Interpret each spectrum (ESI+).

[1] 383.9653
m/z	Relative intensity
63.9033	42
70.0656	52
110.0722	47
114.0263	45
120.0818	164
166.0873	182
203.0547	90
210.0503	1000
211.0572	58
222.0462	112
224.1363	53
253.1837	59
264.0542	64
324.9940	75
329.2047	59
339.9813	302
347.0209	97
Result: Small ions: 166.0873 C9H12NO2+, 120.0818 C8H10N+, 70.0656 C4H8N+. No formula scored well. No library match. Retention time: 0.4 min.

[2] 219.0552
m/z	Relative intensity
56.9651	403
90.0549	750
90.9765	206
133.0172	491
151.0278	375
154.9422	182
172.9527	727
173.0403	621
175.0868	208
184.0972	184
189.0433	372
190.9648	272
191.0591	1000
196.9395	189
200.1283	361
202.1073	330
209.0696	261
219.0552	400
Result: Small ions: 90.0549 C3H8NO2+. No formula scored well. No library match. Retention time: 0.6 min.

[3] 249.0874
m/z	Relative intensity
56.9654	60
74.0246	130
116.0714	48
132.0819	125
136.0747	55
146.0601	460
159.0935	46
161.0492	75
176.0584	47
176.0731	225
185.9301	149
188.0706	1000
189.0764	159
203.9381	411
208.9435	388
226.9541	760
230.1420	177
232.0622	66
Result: C12H13N2O4+; most likely C12H12N2O4 as [M+H]+. No structure assigned. Much of the strong signal is not assigned to this ion. Retention time: 0.9 min.

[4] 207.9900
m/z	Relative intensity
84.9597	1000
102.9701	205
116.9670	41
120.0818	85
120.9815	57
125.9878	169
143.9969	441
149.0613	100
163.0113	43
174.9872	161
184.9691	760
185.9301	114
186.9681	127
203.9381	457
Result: Likely inorganic or metal-containing ion. (p = 0.80). Retention time: 1.0 min.

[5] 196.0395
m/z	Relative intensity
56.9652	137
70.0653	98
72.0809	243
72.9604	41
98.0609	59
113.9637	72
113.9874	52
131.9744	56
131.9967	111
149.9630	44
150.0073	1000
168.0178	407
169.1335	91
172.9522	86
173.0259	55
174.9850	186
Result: Small ions: 98.0609 C5H8NO+. No formula scored well. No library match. Retention time: 1.4 min.

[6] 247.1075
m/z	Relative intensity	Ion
60.0815	46	C3H10N+
84.0443	549	C4H6NO+
85.0289	100	C4H5O2+
86.0972	103
91.0539	316	C7H7+ benzyl/tropylium
102.0495	41
102.0558	201	C4H8NO2+
124.0882	133
130.0498	1000	C5H8NO3+ (*C(CCC(N)=O)C(=O)O)
136.0756	442	C8H10NO+ (*NC(=O)Cc1ccccc1)
146.0607	44	C9H8NO+
188.0733	127
230.1386	180
Result: [M+H-H2O]+ of C13H16N2O4, probably Phenylacetylglutamine, NC(=O)CCC(NC(=O)Cc1ccccc1)C(=O)O. (p = 0.86). Retention time: 1.5 min.
Structure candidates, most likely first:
0.86 Phenylacetylglutamine, NC(=O)CCC(NC(=O)Cc1ccccc1)C(=O)O as [M+H-H2O]+
0.07 Antineoplaston A10, O=C1CCC(NC(=O)Cc2ccccc2)C(=O)N1 as [M+H]+
0.07 not listed

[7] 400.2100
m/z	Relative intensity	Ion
57.0707	71	C4H9+
70.0656	89	C4H8N+
71.0861	109	C5H11+
72.0818	64	C4H10N+
85.1016	99	C6H13+
86.0964	488	C5H12N+
101.0601	79	C5H9O2+
104.1069	1000	C5H14NO+
111.0451	119	C6H7O2+
116.0716	281	C5H10NO2+
124.0123	64
129.0557	78	C6H9O3+
147.0664	245
184.0732	969	C5H15NO4P+
206.9902	64
209.7976	66
217.1470	82
400.2105	185	precursor
Result: Tentatively the lipid LPC 8:0;O (C16H34NO8P, [M+H]+). (p = 0.58). Retention time: 1.7 min.

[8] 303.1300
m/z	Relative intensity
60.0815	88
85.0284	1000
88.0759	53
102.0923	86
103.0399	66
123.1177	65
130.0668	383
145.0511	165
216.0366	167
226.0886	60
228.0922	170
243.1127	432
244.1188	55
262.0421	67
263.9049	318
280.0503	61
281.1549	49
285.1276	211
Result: Best ion formula, uncertain: C10H23O10+. May be an in-source fragment. Much of the strong signal is not assigned to this ion. Retention time: 2.2 min.

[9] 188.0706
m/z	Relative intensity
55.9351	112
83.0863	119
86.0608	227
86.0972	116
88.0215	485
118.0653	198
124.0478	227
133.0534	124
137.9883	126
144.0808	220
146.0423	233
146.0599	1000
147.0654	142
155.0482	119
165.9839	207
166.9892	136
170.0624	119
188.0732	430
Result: Ion formula C11H10NO2+; adduct and structure open. Retention time: 2.2 min.

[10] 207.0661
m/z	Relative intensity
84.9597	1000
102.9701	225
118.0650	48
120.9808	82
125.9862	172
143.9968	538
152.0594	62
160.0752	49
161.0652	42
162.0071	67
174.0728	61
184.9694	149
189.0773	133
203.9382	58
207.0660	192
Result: Probably not a sample metabolite as such: calcium adduct ion, CaC5H15N2O4+. (p = 0.91). Retention time: 2.3 min.

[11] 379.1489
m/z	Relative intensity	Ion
58.0420	29
62.9785	32
73.0290	40	C3H5O2+
79.0300	32	C4H3N2+
80.0550	118
89.0597	466	C4H9O2+
120.0817	39	C8H10N+
133.0875	248	C9H11N+•
177.1144	79	C11H15NO+•
205.0858	43	C12H13O3+
218.0463	37
338.9202	37
379.1488	1000	precursor
Result: Best ion formula, uncertain: C18H23N2O7+. This ion alone may not settle the call. (p = 0.51). Retention time: 2.7 min.

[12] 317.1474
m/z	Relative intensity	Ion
99.0451	62	C5H7O2+
102.0917	61	C5H12NO+
148.0773	50
188.0735	60
194.1190	55
227.1213	88
239.1197	44
255.1153	90
256.0966	499	C15H14NO3+
283.1080	74	C16H15N2O3+
284.0933	71
287.1407	51	C16H19N2O3+
299.1384	1000	C17H19N2O3+
300.1456	233	C17H20N2O3+•
302.1060	262
Result: Best ion formula, uncertain: C17H21N2O4+. (p = 0.53). Retention time: 2.9 min.

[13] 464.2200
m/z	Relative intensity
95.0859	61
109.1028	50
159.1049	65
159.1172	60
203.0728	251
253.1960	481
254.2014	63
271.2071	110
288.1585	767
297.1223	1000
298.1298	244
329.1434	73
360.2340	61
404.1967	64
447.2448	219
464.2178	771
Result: Small ions: 159.1172 C12H15+, 95.0859 C7H11+. Tentative formulas, best first: C24H35NO6P+ (85% of fragment height); C23H34N3O5S+ (85% of fragment height). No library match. Retention time: 3.2 min.

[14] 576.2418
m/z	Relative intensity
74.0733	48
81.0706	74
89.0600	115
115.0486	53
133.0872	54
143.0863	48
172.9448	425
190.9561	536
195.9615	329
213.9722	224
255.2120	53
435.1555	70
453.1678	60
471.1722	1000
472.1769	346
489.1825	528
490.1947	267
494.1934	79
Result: Small ions: 89.0600 C4H9O2+, 81.0706 C6H9+. No formula scored well. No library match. Retention time: 3.5 min.

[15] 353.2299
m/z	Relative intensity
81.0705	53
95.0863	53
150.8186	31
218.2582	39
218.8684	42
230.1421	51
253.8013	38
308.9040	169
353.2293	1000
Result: Best ion formula, uncertain: C20H33O5+. This scan alone may not settle the call. Retention time: 3.7 min.

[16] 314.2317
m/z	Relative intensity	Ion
60.0811	90	C3H10N+
85.0284	1000	C4H5O2+
96.0451	55	C5H6NO+
122.0613	51
136.0758	141	C8H10NO+
138.0567	69
142.0863	92	C7H12NO2+
150.0911	124	C9H12NO+
174.0910	113
190.0889	58
231.1123	88
243.1121	148
245.1311	59
257.1784	75
269.1277	140
273.1219	74
287.1379	77
297.1271	69
Result: Best ion formula, uncertain: C17H32NO4+. (p = 0.80). Retention time: 3.8 min.

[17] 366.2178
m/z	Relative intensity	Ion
94.0650	46	C6H8N+
119.0603	76	C7H7N2+
134.0600	126	C8H8NO+
195.0921	32	C13H11N2+
212.1180	788	C13H14N3+
213.1213	118
250.1332	47	C16H16N3+
348.2062	189	C22H26N3O+
349.2097	53
366.2172	1000	precursor
Result: C22H28N3O2+; most likely C22H27N3O2 as [M+H]+. No structure assigned. (p = 0.89). Retention time: 3.9 min.

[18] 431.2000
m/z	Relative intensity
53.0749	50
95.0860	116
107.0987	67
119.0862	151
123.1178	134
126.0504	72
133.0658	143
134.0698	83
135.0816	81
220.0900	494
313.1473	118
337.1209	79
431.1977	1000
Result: Best ion formula, uncertain: C27H23N6+. This scan alone may not settle the call. Retention time: 4.3 min.

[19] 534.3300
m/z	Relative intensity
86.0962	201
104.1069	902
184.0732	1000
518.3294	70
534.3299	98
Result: Small ions: 104.1069 C5H14NO+, 86.0962 C5H12N+. No formula scored well. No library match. Retention time: 4.4 min.

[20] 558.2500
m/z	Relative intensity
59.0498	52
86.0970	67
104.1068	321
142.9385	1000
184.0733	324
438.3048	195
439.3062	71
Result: Small ions: 104.1068 C5H14NO+, 86.0970 C5H12N+, 59.0498 C3H7O+. No formula scored well. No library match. Retention time: 4.4 min.

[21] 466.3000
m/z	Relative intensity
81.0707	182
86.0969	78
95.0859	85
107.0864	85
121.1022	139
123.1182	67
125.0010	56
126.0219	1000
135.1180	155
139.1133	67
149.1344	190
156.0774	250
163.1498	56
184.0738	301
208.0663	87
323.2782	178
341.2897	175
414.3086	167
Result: Small ions: 121.1022 C9H13+, 107.0864 C8H11+, 95.0859 C7H11+, 86.0969 C5H12N+, 81.0707 C6H9+. No formula scored well. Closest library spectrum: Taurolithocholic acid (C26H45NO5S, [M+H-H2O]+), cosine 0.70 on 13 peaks; too weak to name it. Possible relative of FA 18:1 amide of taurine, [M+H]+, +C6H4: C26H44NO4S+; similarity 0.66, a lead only. Retention time: 4.4 min.

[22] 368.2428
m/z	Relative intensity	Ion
81.0705	79	C6H9+
86.0964	1000	C5H12N+
95.0861	66	C7H11+
109.1010	134	C8H13+
124.0881	40
135.1187	82
147.1188	93
161.1345	96
195.1386	178	C12H19O2+
251.2595	83
322.2367	513	C19H32NO3+
323.2454	112	C19H33NO3+•
Result: C20H34NO5+; most likely C20H33NO5 as [M+H]+. No structure assigned. (p = 0.77). Retention time: 4.6 min.

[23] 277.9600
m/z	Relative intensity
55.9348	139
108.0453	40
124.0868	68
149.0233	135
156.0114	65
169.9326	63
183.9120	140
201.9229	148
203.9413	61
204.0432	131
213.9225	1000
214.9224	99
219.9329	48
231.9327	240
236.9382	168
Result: Likely inorganic or metal-containing ion. (p = 0.80). Retention time: 4.7 min.

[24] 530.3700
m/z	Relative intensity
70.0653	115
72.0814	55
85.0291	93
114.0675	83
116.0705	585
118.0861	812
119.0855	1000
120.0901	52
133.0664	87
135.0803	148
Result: Small ions: 119.0855 C9H11+, 118.0861 C5H12NO2+, 116.0705 C5H10NO2+, 85.0291 C4H5O2+, 72.0814 C4H10N+, 70.0653 C4H8N+. No formula scored well. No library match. Retention time: 4.8 min.

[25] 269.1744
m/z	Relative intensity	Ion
57.0706	176	C4H9+
69.0706	105	C5H9+
71.0862	62	C5H11+
73.0292	159	C3H5O2+
81.0705	103	C6H9+
83.0861	107	C6H11+
95.0853	194	C7H11+
97.1016	63	C7H13+
109.1012	243	C8H13+
135.0823	153
137.0979	135
139.0770	124
149.1341	119
151.1499	159
195.1379	1000	C12H19O2+
196.1438	181
237.1508	58
269.1781	142
Result: C15H25O4+; most likely C15H24O4 as [M+H]+. No structure assigned. (p = 0.87). Retention time: 4.8 min.

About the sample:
Organism: Homo sapiens
MS platform: Q Exactive
Preparation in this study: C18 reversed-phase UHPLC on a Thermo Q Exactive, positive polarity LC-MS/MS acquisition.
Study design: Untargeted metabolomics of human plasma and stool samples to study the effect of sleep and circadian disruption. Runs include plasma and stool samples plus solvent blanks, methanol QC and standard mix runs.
Method: C18 RP-UHPLC, positive mode, Q Exactive
Material: blood plasma
Data set: ONR HumanStudy
MassIVE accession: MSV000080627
